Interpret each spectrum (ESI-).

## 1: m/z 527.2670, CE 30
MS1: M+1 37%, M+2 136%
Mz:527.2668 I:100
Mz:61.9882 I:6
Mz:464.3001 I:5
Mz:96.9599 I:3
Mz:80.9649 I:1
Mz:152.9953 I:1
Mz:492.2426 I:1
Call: Best ion formula, uncertain: C27H43O8S-. This ion alone may not settle the call. RT = 271 s

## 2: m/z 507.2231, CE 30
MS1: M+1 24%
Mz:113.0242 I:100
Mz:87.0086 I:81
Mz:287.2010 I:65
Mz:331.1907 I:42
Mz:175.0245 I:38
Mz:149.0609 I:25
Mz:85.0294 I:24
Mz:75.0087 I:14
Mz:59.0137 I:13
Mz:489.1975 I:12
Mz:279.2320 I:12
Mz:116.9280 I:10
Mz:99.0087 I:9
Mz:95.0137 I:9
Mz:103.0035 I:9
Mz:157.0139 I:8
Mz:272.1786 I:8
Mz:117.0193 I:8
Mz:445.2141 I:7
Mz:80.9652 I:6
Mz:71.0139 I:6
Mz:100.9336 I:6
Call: Neutral losses: C6H8O6 to 331.1907. Ranked ion formulas (unconfirmed): C26H35O10-, score 0.88. The first would be C26H36O10 as [M-H]-. Under C26H35O10-: peaks explained: 331.1907 C20H27O4-, 287.2010 C19H27O2-, 279.2320 C18H31O2-, 175.0245 C6H7O6-, 157.0139 C6H5O5-, 149.0609 C9H9O2-, 117.0193 C4H5O4-, 113.0242 C5H5O3-, 103.0035 C3H3O4-, 99.0087 C4H3O3-, 95.0137 C5H3O2-, 87.0086 C3H3O3-, 85.0294 C4H5O2-, 75.0087 C2H3O3-, 71.0139 C3H3O2-, 59.0137 C2H3O2-. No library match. RT = 273 s

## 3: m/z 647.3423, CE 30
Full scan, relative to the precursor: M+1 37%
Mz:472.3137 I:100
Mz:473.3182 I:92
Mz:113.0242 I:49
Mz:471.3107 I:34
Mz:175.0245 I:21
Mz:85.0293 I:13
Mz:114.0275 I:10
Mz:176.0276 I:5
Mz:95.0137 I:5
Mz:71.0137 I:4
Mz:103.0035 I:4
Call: Ion formula C35H51O11-; adduct and structure open. Some main peaks are unassigned, so the spectrum may be mixed. RT = 274 s

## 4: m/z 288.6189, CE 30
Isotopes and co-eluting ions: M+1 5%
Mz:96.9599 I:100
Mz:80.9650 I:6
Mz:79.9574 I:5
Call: Reads as inorganic or metal-containing ion. Estimated probability 0.80. RT = 278 s

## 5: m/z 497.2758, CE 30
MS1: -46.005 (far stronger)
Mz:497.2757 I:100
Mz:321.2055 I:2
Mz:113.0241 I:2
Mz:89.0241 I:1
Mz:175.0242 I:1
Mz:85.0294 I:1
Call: Best ion formula, uncertain: C26H41O9-. This ion alone may not settle the call. Estimated probability 0.84. RT = 280 s.
Fragment ions: 85.0294 = C4H5O2-; 89.0241 = C3H5O3-; 113.0241 = C5H5O3-; 175.0242 = C6H7O6-; 321.2055 = C19H29O4-; 497.2757 = precursor

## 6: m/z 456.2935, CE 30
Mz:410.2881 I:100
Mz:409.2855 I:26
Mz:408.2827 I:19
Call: Neutral losses: CH2O2 to 410.2881. Ranked ion formulas (unconfirmed): C28H42NO2S-, score 0.08. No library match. RT = 281 s

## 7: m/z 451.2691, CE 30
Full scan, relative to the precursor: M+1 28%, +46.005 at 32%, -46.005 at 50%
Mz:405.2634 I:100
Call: Ion formula C25H39O7-; adduct and structure open. Likely class: Steroids and steroid derivatives. Estimated probability 1.00. RT = 283 s.
Fragment ions: 405.2634 = C24H37O5-

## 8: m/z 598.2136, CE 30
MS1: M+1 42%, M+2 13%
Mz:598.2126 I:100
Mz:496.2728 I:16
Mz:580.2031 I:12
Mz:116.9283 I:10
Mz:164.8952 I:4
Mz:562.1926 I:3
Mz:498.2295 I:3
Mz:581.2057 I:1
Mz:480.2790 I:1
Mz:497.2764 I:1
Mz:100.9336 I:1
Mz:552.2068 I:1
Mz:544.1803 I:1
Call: Neutral losses: H2O to 580.2031, 2 H2O to 562.1926. No formula scored well. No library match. RT = 283 s

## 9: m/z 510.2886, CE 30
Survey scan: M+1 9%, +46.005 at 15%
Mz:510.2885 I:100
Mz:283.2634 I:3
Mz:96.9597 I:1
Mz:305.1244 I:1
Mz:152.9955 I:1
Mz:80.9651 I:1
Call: Ranked ion formulas (unconfirmed): C27H44NO6S-, score 0.49. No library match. RT = 284 s

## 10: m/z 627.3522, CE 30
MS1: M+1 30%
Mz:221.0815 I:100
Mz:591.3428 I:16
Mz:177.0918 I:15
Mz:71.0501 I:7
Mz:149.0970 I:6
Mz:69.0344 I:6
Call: No formula scored well. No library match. RT = 286 s

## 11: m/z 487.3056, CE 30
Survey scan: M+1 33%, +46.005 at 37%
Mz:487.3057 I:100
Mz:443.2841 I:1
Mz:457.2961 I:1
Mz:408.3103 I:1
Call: Best ion formula, uncertain: C29H43O6-. RT = 289 s

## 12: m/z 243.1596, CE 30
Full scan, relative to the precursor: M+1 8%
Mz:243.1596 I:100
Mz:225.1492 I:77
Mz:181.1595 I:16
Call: Likely Brassylic acid, O=C(O)CCCCCCCCCCCC(=O)O or a close isomer (C13H24O4, [M-H]-). Likely class: Fatty Acyls. Estimated probability 0.86. RT = 289 s.
Fragment ions: 181.1595 = C12H21O-; 225.1492 = C13H21O3-; 243.1596 = precursor
Structure candidates for C13H24O4 [M-H]-, most likely first: Brassylic acid, O=C(O)CCCCCCCCCCCC(=O)O (0.86); other (0.14)

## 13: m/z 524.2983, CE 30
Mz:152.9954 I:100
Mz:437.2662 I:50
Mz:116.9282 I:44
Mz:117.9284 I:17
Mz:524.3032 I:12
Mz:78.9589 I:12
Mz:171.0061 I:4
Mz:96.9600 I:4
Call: A weak lead: LPS 18:0, C24H48NO9P, [M-H]-. Estimated probability 0.63. The spectrum may be mixed. RT = 293 s.
Fragment ions: 78.9589 = O3P-; 152.9954 = C3H6O5P-; 171.0061 = C3H8O6P-; 437.2662 = C21H42O7P-; 524.3032 = precursor

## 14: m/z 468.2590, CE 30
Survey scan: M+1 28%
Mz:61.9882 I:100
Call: Ranked ion formulas (unconfirmed): C24H38NO8-, score 0.75. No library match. RT = 293 s

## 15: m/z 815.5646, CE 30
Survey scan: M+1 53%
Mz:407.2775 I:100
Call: Ion formula C48H79O10-; adduct and structure open. RT = 293 s

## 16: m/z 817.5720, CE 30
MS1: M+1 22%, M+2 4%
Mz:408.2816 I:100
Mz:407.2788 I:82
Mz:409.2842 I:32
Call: Ion formula C48H79O10-; adduct and structure open. The selected precursor is its M+2 isotope peak. Estimated probability 0.95. RT = 294 s

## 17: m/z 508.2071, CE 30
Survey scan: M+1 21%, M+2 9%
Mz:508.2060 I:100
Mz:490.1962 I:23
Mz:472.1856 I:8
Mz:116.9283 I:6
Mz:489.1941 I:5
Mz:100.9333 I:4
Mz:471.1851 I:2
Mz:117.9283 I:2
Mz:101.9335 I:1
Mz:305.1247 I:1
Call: Neutral losses: H2O to 490.1962, 2 H2O to 472.1856. No formula scored well. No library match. RT = 294 s

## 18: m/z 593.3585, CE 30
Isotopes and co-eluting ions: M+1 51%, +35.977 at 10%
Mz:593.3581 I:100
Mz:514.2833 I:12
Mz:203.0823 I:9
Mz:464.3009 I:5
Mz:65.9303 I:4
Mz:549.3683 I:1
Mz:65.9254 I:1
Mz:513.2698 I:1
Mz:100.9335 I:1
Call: Likely Trp-CA, CC(CCC(=O)NC(Cc1c[nH]c2ccccc12)C(=O)O)C1CCC2C3C(O)CC4CC(O)CCC4(C)C3CC(O)C12C or a close isomer (C35H50N2O6, [M-H]-). Likely class: Steroids and steroid derivatives. Estimated probability 0.89. RT = 297 s.
Fragment ions: 203.0823 = C11H11N2O2-; 464.3009 = C26H42NO6-; 514.2833 = C32H38N2O4-•; 549.3683 = C34H49N2O4-; 593.3581 = precursor
Structure candidates for C35H50N2O6 [M-H]-, most likely first: Trp-CA, CC(CCC(=O)NC(Cc1c[nH]c2ccccc12)C(=O)O)C1CCC2C3C(O)CC4CC(O)CCC4(C)C3CC(O)C12C (0.20); CC(CCC(=O)n1cc(CC(N)C(=O)O)c2ccccc21)C1CCC2C3C(O)CC4CC(O)CCC4(C)C3CC(O)C12C (0.04); CC(CCC(=O)NC(Cc1c[nH]c2ccccc12)C(=O)O)C1C(O)CC2C3C(O)CC4CC(O)CCC4(C)C3CCC21C (in silico) (0.03); other (0.73)

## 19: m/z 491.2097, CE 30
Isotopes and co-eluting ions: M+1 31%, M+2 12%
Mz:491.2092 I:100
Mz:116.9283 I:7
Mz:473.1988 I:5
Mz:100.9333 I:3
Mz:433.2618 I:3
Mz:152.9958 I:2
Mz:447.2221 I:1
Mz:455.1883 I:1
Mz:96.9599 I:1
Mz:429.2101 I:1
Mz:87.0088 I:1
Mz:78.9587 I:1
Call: Neutral losses: H2O to 473.1988, 2 H2O to 455.1883. No formula scored well. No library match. RT = 298 s

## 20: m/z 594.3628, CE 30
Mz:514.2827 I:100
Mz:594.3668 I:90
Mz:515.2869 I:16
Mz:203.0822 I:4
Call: Likely Trp-CA, CC(CCC(=O)NC(Cc1c[nH]c2ccccc12)C(=O)O)C1CCC2C3C(O)CC4CC(O)CCC4(C)C3CC(O)C12C or a close isomer (C35H50N2O6, [M-H]-). Likely class: Steroids and steroid derivatives. The selected precursor is its M+1 isotope peak. Estimated probability 0.84. The spectrum may be mixed. RT = 299 s

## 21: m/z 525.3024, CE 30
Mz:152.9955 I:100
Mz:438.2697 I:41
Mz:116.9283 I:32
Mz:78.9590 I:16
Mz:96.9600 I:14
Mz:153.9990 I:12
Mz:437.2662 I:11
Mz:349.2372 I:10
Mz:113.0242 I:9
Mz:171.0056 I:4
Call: Best ion formula, uncertain: C24H47NO9P-. Likely class: Glycerophospholipids. The selected precursor is its M+1 isotope peak. Estimated probability 0.89. The spectrum may be mixed. RT = 300 s

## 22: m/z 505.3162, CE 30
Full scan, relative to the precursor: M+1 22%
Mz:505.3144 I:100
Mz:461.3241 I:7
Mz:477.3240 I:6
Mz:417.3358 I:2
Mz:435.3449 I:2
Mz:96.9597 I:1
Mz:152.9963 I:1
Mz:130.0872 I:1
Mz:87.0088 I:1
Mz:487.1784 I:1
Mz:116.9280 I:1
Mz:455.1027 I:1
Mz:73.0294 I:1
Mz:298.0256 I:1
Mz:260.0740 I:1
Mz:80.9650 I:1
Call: Best ion formula, uncertain: C28H42N4NaO3-. This ion alone may not settle the call. RT = 302 s

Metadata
Source: Mus musculus
MS platform: Thermo Orbitrap Exploris 120
Material: ileal contents
Extract: 80% methanol-water
Time: 8 weeks
Treatment: sodium fluoride (gavage)
Strain: C57BL/6J
Dose: 24 mg/kg
Dataset: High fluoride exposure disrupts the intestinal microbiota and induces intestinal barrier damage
